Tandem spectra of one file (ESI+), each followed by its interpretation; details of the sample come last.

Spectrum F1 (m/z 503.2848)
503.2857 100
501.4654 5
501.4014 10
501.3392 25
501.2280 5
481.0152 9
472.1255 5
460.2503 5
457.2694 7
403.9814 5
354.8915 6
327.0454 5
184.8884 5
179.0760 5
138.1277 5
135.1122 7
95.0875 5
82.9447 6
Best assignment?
By mass alone: 138.1277 C9H16N+, 135.1122 C5H15N2O2+. It comes off at 12.5 min.

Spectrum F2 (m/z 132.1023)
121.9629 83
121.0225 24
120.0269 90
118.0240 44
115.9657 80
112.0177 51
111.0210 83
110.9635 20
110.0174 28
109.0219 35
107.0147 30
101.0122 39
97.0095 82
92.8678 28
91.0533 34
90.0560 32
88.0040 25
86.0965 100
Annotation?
Precursor loses C3H6 to 90.0560, CH2O2 to 86.0965. By mass alone: 86.0965 C5H12N+. It comes off at 12.3 min.

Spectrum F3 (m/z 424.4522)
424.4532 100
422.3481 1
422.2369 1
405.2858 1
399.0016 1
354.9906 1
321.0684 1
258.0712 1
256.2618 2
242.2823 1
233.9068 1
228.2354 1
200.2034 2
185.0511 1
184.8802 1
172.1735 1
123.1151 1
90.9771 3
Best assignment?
Best ion formula, uncertain: C28H58NO+. A better scan would help confirm this. It comes off at 12.2 min.

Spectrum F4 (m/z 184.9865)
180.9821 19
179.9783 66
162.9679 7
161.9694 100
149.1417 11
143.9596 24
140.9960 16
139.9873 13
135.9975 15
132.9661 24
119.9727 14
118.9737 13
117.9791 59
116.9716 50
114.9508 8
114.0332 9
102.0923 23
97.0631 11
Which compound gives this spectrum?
Reads as inorganic or metal-containing ion. It comes off at 12.2 min.

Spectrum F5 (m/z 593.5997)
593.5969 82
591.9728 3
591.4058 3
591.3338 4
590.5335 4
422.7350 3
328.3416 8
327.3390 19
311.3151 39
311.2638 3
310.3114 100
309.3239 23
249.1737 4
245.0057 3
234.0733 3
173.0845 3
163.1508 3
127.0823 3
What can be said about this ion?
C38H77N2O2+; most likely C38H76N2O2 as [M+H]+. No structure assigned. A better scan would help confirm this. It comes off at 12.3 min.
Peak formulas, by exact mass: m/z 593.5969 C38H77N2O2+ precursor; m/z 327.3390 C20H43N2O+; m/z 310.3114 C20H40NO+
Ranked candidates for C38H76N2O2 [M+H]+: CCCCCCCCCCCCCCCCCC(=O)NCCNC(=O)CCCCCCCCCCCCCCCCC, p=0.28; CC(C)CCCCCCCCCCCCCCC(=O)NCCNC(=O)CCCCCCCCCCCCCCC(C)C, p=0.10; none of these, p=0.62

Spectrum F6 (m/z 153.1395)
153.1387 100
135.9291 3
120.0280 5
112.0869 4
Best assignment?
Best ion formula, uncertain: C9H17N2+. A better scan would help confirm this. It comes off at 12.5 min.

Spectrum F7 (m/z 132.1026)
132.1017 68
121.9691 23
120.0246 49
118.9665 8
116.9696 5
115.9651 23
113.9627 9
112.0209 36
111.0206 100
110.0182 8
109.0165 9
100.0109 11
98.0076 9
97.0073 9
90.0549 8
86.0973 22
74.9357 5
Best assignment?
C6H14NO2+; most likely C6H13NO2 as [M+H]+. No structure assigned. Much of the strong signal is not assigned to this ion. It comes off at 12.3 min.

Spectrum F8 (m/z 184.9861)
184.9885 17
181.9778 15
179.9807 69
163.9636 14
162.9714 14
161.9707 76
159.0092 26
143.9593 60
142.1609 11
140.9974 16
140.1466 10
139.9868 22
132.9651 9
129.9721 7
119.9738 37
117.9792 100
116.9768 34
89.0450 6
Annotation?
Reads as inorganic or metal-containing ion. It comes off at 12.3 min.

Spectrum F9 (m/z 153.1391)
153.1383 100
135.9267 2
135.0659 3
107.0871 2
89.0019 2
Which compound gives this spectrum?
Best ion formula, uncertain: C9H17N2+. It comes off at 12.3 min.

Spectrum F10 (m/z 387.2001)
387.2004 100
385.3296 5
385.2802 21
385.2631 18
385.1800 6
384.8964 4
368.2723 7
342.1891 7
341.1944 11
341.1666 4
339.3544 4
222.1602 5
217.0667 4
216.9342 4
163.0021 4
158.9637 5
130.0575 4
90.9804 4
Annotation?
Precursor loses CH2O2 to 341.1944. It comes off at 12.6 min.

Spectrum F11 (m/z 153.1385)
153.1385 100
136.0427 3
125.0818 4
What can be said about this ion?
Best ion formula, uncertain: C9H17N2+. A better scan would help confirm this. It comes off at 12.3 min.

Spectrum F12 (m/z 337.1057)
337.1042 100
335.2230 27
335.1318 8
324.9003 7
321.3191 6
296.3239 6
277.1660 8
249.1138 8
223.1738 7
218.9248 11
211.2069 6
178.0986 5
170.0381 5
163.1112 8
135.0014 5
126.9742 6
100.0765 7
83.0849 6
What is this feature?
By mass alone: 100.0765 C5H10NO+, 83.0849 C6H11+. It comes off at 12.6 min.

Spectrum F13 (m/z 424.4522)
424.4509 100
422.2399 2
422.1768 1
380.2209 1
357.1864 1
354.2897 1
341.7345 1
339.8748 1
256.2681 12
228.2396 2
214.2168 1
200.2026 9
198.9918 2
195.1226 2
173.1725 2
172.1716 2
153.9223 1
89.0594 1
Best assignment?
Best ion formula, uncertain: C28H58NO+. A better scan would help confirm this. It comes off at 12.2 min.

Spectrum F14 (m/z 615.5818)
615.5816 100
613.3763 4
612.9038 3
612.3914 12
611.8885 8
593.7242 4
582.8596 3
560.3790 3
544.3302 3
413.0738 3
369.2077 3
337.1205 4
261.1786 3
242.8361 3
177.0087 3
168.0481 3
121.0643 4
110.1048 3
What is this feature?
Composition C38H76N2NaO2+; not identified further. Another ion of the same compound would help confirm this. It comes off at 12.3 min.

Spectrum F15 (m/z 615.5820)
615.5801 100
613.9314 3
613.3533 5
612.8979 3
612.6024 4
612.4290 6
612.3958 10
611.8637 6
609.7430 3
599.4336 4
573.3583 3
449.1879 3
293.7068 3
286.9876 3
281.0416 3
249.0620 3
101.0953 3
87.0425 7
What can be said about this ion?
Best ion formula, uncertain: C38H76N2NaO2+. Another ion of the same compound would help confirm this. It comes off at 12.4 min.

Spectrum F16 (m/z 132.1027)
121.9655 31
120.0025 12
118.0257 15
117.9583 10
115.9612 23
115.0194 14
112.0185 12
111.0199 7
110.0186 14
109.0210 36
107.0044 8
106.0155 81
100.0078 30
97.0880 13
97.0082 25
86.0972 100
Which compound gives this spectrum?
C6H14NO2+; most likely C6H13NO2 as [M+H]+. No structure assigned. Much of the strong signal is not assigned to this ion. It comes off at 12.2 min.

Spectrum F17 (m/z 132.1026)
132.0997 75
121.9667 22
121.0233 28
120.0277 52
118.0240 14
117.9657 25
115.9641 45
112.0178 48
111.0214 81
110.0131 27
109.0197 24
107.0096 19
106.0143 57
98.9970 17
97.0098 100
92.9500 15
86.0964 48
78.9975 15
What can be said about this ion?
Precursor loses CH2O2 to 86.0964. By mass alone: 86.0964 C5H12N+. It comes off at 12.3 min.

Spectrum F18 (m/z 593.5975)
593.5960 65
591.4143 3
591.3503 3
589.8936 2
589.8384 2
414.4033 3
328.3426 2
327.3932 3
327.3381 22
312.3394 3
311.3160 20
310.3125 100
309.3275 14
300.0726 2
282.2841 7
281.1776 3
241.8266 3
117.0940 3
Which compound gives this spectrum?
Best ion formula, uncertain: C38H77N2O2+. A better scan would help confirm this. It comes off at 12.3 min.
Peak formulas, by exact mass: m/z 593.5960 C38H77N2O2+ precursor; m/z 327.3381 C20H43N2O+; m/z 310.3125 C20H40NO+; m/z 309.3275 C20H41N2+
Ranked candidates for C38H76N2O2 [M+H]+: CCCCCCCCCCCCCCCCCC(=O)NCCNC(=O)CCCCCCCCCCCCCCCCC, p=0.21; CC(C)CCCCCCCCCCCCCCC(=O)NCCNC(=O)CCCCCCCCCCCCCCC(C)C, p=0.08; none of these, p=0.71

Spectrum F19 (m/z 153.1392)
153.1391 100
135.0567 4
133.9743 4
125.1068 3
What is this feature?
Composition C9H17N2+; not identified further. It comes off at 12.5 min.

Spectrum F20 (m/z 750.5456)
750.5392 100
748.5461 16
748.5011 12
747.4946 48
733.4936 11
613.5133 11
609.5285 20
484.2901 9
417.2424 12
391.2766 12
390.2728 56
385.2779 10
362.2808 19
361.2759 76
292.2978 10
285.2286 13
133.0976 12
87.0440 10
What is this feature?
By mass alone: 133.0976 C5H13N2O2+, 87.0440 C4H7O2+. It comes off at 12.4 min.

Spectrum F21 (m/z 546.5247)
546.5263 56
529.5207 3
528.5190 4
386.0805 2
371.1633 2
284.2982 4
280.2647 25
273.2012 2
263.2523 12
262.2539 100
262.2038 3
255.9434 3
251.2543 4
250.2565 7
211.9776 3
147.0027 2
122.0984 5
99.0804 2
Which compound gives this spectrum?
C36H68NO2+; most likely C36H69NO3 as [M+H-H2O]+. No structure assigned. A better scan would help confirm this. It comes off at 12.3 min.
Peak formulas, by exact mass: m/z 546.5263 C36H68NO2+ precursor; m/z 280.2647 C18H34NO+; m/z 262.2539 C18H32N+

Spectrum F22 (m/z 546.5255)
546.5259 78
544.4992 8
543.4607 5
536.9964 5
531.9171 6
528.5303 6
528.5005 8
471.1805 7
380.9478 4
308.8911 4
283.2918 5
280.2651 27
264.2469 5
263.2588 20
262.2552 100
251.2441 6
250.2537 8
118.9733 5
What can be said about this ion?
Best ion formula, uncertain: C36H68NO2+. It comes off at 12.3 min.

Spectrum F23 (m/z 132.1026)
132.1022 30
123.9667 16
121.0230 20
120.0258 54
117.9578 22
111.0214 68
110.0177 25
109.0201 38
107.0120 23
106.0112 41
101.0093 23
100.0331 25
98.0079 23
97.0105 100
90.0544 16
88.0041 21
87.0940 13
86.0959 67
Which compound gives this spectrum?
Best ion formula, uncertain: C6H14NO2+. Much of the strong signal is not assigned to this ion. It comes off at 12.3 min.

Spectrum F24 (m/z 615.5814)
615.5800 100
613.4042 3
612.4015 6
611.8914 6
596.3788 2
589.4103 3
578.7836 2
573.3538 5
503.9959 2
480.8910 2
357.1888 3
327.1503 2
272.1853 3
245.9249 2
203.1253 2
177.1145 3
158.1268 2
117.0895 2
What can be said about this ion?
Best ion formula, uncertain: C38H76N2NaO2+. Another ion of the same compound would help confirm this. It comes off at 12.3 min.

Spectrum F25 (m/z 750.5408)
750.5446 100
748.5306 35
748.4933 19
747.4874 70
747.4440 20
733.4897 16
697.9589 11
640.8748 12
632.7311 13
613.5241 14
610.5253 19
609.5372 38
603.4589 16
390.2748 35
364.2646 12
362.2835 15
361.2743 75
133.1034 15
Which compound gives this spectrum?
Best ion formula, uncertain: C43H77NO7P+. A better scan would help confirm this. It comes off at 12.5 min.

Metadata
Organism or sample type: Mus musculus
Instrument: Bruker impact HD (Q-TOF)
Preparation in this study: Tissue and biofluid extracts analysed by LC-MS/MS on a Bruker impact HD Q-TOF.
Time: embryonic day 17.5
Material: maternal brain
Treatment: saline (vehicle control)
Data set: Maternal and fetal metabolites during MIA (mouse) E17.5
Keywords: Microbiome, pregnancy, fetomaternal
